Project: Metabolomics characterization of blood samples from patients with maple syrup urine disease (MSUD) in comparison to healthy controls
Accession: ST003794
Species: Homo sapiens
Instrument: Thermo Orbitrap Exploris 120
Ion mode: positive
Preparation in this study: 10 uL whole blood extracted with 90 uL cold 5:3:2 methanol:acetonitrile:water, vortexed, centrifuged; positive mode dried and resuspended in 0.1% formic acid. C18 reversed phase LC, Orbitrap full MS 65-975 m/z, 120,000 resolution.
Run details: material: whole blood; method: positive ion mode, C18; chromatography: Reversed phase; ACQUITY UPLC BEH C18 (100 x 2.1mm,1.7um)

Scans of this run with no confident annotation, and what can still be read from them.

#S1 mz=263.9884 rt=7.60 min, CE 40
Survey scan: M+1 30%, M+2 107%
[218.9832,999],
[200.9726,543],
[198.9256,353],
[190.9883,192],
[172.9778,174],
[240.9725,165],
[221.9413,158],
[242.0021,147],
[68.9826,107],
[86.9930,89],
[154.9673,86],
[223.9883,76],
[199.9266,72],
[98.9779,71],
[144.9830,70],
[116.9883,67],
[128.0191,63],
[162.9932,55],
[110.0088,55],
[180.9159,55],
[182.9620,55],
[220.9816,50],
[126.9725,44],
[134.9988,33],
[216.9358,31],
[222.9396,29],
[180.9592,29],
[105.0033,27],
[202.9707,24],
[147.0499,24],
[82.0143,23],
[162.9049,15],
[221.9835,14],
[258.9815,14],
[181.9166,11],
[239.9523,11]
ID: Likely inorganic or metal-containing ion.

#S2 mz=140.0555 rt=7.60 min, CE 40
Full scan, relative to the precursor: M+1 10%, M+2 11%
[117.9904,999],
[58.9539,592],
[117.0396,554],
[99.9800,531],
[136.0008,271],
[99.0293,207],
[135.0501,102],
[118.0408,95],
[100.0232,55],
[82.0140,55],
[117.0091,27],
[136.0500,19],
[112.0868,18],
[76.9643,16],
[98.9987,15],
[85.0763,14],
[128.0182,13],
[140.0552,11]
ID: Likely magnesium adduct ion: MgC5H10NO2+.

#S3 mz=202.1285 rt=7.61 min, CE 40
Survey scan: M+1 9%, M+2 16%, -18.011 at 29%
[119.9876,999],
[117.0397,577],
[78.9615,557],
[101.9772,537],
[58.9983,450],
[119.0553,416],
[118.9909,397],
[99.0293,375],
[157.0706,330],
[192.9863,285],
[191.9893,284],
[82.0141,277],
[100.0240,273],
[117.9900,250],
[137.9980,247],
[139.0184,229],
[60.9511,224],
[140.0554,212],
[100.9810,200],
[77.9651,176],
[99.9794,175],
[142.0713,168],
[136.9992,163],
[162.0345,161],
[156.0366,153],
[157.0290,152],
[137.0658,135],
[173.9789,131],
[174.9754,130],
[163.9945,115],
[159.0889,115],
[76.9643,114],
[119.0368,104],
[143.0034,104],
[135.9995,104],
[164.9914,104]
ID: Precursor loses C2H7N to 157.0706.

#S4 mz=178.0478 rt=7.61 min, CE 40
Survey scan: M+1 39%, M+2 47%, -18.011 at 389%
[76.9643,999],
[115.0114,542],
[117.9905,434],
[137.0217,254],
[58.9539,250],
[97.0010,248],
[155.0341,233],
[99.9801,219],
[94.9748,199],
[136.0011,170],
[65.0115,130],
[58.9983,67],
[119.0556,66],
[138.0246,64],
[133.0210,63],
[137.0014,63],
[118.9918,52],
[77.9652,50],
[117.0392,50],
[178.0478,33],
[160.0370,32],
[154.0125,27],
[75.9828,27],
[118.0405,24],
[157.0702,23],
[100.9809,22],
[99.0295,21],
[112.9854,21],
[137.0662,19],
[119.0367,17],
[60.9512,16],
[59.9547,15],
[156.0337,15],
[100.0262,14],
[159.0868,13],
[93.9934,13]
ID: Precursor loses C3H6 to 136.0011.

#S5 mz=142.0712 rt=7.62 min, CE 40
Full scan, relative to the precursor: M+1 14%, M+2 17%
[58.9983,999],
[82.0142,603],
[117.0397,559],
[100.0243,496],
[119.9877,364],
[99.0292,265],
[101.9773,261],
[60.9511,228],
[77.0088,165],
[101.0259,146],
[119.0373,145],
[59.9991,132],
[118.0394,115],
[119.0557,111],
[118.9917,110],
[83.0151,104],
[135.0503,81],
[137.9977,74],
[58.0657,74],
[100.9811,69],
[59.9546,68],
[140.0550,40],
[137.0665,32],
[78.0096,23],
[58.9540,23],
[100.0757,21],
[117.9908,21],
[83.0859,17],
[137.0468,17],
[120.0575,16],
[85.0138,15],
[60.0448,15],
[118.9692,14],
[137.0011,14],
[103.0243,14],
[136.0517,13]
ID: Precursor loses C3H6 to 100.0243.

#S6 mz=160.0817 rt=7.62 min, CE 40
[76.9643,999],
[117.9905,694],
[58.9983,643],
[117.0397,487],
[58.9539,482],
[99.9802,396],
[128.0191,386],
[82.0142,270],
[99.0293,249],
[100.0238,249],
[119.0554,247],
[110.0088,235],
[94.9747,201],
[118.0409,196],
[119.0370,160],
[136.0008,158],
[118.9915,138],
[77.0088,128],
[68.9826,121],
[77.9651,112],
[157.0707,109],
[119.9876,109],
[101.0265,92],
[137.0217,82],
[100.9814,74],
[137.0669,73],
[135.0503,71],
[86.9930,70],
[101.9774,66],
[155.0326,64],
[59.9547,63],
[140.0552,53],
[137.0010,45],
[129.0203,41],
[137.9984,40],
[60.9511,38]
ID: Likely magnesium adduct ion: MgC5H14NO3+. The spectrum may be mixed.

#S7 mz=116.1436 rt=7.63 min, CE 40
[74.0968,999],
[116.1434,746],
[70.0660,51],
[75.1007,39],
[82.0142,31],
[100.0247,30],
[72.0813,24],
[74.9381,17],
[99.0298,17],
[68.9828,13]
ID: Ion C7H18N+, likely [M+H]+ of C7H17N; structure open. Likely class: Organonitrogen compounds.
Peaks:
74.0968 = C4H12N+
116.1434 = C7H18N+ (precursor)

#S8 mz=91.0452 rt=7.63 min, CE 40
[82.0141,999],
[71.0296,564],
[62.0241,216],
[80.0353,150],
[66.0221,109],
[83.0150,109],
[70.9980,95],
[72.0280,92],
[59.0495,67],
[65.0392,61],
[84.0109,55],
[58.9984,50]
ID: No confident match or formula. The spectrum may be mixed.
